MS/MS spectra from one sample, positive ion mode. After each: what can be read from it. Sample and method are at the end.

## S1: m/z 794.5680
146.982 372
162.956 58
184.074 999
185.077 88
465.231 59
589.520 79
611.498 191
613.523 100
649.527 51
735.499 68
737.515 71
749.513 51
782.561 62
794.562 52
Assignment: Ion C45H81NO8P+, likely [M+H]+ of C45H80NO8P; structure open. This scan alone may not settle the call. Estimated probability 0.91. Retention 308 s.
Assigned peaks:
794.562 C45H81NO8P+ (precursor)
749.513 C43H74O8P+ loss of C2H7N
735.499 C42H72O8P+ loss of C3H9N
613.523 C43H67NO+•
589.520 C38H69O4+

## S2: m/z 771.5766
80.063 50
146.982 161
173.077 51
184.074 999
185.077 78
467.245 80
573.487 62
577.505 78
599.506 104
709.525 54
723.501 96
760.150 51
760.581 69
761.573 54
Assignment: Best ion formula, uncertain: C43H81NO8P+. What was isolated is the M+1 isotope of that ion. Estimated probability 0.56. Retention 476 s.

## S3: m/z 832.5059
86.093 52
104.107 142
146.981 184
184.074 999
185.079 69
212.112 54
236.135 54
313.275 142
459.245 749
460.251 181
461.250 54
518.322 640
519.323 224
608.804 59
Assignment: Low-mass fragments fit 104.107 C5H14NO+. Retention 213 s.

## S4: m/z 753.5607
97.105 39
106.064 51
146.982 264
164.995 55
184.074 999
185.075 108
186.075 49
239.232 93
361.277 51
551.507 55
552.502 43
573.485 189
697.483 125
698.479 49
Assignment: Best ion formula, uncertain: C43H79NO7P+. Retention 411 s.

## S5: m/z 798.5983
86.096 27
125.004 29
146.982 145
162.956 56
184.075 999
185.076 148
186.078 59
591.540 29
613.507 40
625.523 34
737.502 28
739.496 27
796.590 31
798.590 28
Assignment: Ion formula C45H85NO8P+; adduct and structure open. Retention 378 s.

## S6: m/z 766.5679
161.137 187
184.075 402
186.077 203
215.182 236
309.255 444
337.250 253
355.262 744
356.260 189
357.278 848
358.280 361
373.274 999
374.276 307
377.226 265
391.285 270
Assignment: No confident match or formula. Retention 177 s.

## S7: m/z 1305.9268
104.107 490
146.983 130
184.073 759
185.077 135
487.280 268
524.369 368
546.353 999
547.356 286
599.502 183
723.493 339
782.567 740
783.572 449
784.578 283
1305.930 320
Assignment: Low-mass fragments fit 104.107 C5H14NO+. Retention 262 s.

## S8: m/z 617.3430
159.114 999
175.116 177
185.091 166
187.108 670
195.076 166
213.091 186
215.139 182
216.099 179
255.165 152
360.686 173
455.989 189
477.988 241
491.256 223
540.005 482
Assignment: Not annotated. Retention 111 s.

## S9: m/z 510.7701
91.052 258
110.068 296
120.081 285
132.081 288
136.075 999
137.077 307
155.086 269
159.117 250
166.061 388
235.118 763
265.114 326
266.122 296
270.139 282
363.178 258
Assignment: Low-mass fragments fit 159.117 C12H15+, 155.086 C12H11+, 132.081 C9H10N+, 120.081 C8H10N+. Retention 119 s.

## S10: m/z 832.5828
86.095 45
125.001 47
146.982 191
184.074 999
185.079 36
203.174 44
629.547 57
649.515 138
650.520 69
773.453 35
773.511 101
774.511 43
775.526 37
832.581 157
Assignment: Best ion formula, uncertain: C46H84NNaO8P+. Estimated probability 0.61. Retention 310 s.
Assigned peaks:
832.581 C46H84NNaO8P+ (precursor)
773.511 C43H75NaO8P+ loss of C3H9N
146.982 C2H5NaO4P+

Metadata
Source: Mus musculus
Mass spectrometer: impact
Genotype: ApoE knockout
Material: feces
Title: ApoE-Knockout Mice Hypoxia Antibiotics
